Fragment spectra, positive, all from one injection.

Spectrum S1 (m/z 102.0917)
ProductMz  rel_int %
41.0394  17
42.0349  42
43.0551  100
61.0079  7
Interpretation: Tentative composition C5H12NO+. Confidence 0.87. RT 17.1 min.
Peaks:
- 43.0551 = C3H7+
- 41.0394 = C3H5+

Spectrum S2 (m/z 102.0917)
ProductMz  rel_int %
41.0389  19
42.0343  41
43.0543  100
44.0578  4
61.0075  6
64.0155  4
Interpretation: Tentative composition C5H12NO+. Confidence 0.87. RT 26.2 min.
Peaks:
- 43.0543 = C3H7+
- 42.0343 = C2H4N+
- 41.0389 = C3H5+

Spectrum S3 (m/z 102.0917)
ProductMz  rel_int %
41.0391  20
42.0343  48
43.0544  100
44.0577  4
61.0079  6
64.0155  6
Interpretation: Tentative composition C5H12NO+. Confidence 0.87. RT 26.7 min.
Peaks:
- 43.0544 = C3H7+
- 42.0343 = C2H4N+
- 41.0391 = C3H5+

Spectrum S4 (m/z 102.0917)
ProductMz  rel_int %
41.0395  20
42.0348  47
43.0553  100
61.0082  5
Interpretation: Ion formula C5H12NO+; adduct and structure open. Another ion of the same compound would help confirm this. RT 17.0 min.

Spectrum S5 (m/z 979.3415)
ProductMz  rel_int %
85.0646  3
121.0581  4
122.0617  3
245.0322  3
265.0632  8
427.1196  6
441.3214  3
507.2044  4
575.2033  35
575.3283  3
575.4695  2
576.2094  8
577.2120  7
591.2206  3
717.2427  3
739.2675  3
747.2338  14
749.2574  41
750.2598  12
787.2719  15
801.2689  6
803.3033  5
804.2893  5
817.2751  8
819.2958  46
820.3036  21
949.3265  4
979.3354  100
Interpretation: Tentative composition C44H60NaO23+. A better scan would help confirm this. Confidence 0.71. RT 26.2 min.
Peaks:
- 979.3354 = precursor
- 949.3265 = C43H58NaO22+
- 820.3036 = C38H53NaO18+•
- 819.2958 = C38H52NaO18+
- 803.3033 = C38H52NaO17+
- 787.2719 = C37H48NaO17+
- 739.2675 = C31H47O20+
- 575.2033 = C18H39O20+
- 441.3214 = C25H45O6+
- 85.0646 = C5H9O+

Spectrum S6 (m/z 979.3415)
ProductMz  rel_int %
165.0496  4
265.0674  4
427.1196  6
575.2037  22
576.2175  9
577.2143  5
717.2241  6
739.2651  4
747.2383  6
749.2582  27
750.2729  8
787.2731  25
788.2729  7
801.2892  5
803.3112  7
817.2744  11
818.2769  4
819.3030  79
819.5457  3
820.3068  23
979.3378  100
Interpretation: Tentative composition C44H60NaO23+. A better scan would help confirm this. Confidence 0.75. RT 26.1 min.
Peaks:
- 979.3378 = precursor
- 717.2241 = C31H41O19+
- 577.2143 = C25H37O15+
- 265.0674 = C11H14NaO6+

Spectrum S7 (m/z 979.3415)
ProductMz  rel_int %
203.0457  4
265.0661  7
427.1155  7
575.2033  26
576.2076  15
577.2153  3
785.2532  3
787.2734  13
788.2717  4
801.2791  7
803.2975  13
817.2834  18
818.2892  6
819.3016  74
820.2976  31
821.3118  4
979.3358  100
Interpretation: Tentative composition C44H60NaO23+. Confidence 0.77. RT 25.9 min.
Peaks:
- 979.3358 = precursor
- 821.3118 = C38H54NaO18+
- 817.2834 = C38H50NaO18+
- 803.2975 = C36H51O20+
- 575.2033 = C18H39O20+
- 265.0661 = C11H14NaO6+
- 203.0457 = C13H8NaO+

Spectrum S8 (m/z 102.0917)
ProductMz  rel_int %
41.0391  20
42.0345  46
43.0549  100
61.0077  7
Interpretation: Tentative composition C5H12NO+. Confidence 0.87. RT 17.5 min.
Peaks:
- 43.0549 = C3H7+
- 42.0345 = C2H4N+
- 41.0391 = C3H5+

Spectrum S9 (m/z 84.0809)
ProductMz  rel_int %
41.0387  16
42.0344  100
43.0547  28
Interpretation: C5H10N+; most likely C5H9N as [M+H]+. No structure assigned. Class: Organonitrogen compounds. Confidence 0.88. RT 17.9 min.
Candidates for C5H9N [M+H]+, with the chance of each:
- Isovaleronitrile, CC(C)CC#N 0.21
- not listed 0.79
Peaks:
- 43.0547 = C3H7+
- 42.0344 = C2H4N+
- 41.0387 = C3H5+

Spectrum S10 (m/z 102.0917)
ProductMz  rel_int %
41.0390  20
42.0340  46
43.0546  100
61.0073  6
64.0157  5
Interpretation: Tentative composition C5H12NO+. Confidence 0.87. RT 26.9 min.
Peaks:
- 43.0546 = C3H7+
- 42.0340 = C2H4N+
- 41.0390 = C3H5+

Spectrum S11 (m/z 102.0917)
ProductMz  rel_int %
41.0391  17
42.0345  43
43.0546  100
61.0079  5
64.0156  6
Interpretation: Tentative composition C5H12NO+. Confidence 0.87. RT 26.3 min.
Peaks:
- 43.0546 = C3H7+
- 42.0345 = C2H4N+
- 41.0391 = C3H5+

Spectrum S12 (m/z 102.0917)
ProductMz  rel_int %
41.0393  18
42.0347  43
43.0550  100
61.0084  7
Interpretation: Tentative composition C5H12NO+. Confidence 0.87. RT 17.3 min.
Peaks:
- 43.0550 = C3H7+
- 42.0347 = C2H4N+
- 41.0393 = C3H5+

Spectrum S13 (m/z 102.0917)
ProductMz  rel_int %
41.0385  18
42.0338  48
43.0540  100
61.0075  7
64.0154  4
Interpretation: Tentative composition C5H12NO+. Confidence 0.87. RT 26.6 min.
Peaks:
- 43.0540 = C3H7+
- 42.0338 = C2H4N+
- 41.0385 = C3H5+

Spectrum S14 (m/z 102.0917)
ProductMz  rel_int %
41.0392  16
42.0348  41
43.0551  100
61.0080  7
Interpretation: Tentative composition C5H12NO+. Confidence 0.87. RT 17.2 min.
Peaks:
- 43.0551 = C3H7+
- 42.0348 = C2H4N+
- 41.0392 = C3H5+

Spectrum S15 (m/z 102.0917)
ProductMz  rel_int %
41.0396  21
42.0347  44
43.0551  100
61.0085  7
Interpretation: Tentative composition C5H12NO+. Confidence 0.87. RT 17.4 min.
Peaks:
- 43.0551 = C3H7+
- 42.0347 = C2H4N+
- 41.0396 = C3H5+

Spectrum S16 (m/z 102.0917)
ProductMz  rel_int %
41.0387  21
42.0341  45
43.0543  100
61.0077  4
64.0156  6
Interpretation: Tentative composition C5H12NO+. Confidence 0.87. RT 26.7 min.
Peaks:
- 43.0543 = C3H7+
- 42.0341 = C2H4N+
- 41.0387 = C3H5+

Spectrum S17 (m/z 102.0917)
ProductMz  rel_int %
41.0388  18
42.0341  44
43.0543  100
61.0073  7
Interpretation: Tentative composition C5H12NO+. Confidence 0.87. RT 26.5 min.
Peaks:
- 43.0543 = C3H7+
- 42.0341 = C2H4N+
- 41.0388 = C3H5+

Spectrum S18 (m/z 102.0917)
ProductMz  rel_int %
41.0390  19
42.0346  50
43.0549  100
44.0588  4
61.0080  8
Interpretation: Tentative composition C5H12NO+. Confidence 0.87. RT 18.6 min.
Peaks:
- 43.0549 = C3H7+
- 42.0346 = C2H4N+
- 41.0390 = C3H5+

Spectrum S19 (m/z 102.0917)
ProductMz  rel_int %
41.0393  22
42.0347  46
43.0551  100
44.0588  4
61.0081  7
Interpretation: Tentative composition C5H12NO+. Confidence 0.87. RT 18.0 min.
Peaks:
- 43.0551 = C3H7+
- 42.0347 = C2H4N+
- 41.0393 = C3H5+

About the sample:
Sample origin: Fraxinus excelsior
MS platform: 6520 Q-TOF LC/MS (Agilent)
Genotype: tree genotype I
Material: leaf
Health: high susceptibility to ash dieback
Extract: 80% methanol
Study: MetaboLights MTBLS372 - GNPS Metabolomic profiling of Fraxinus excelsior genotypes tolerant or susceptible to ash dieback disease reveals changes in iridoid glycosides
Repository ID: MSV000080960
